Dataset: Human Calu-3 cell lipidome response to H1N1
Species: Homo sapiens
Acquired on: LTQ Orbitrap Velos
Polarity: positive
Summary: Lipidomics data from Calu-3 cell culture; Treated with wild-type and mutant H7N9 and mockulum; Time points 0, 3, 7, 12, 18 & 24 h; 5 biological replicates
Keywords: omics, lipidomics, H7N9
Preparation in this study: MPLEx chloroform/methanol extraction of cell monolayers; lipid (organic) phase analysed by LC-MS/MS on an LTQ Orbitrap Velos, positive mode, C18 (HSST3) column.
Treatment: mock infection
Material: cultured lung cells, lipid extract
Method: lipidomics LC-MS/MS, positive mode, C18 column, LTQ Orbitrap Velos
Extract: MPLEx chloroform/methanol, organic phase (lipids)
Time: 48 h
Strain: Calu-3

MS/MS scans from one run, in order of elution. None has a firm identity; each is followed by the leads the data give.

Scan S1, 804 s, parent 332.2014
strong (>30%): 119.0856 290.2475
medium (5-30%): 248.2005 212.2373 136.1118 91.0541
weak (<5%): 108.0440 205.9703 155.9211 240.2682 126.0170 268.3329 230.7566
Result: By mass alone: 136.1118 C9H14N+, 119.0856 C9H11+, 91.0541 C7H7+.

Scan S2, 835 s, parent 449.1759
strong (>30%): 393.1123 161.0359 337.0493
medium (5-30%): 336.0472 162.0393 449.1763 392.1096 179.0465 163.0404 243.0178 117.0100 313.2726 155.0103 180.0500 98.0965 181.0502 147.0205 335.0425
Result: Mass differences fit C4H8 to 393.1123. By mass alone: 98.0965 C6H12N+.

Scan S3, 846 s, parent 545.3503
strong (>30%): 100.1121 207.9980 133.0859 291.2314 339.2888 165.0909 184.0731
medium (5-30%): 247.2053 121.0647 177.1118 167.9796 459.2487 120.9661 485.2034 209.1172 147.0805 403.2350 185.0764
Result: By mass alone: 133.0859 C6H13O3+, 121.0647 C8H9O+, 100.1121 C6H14N+.
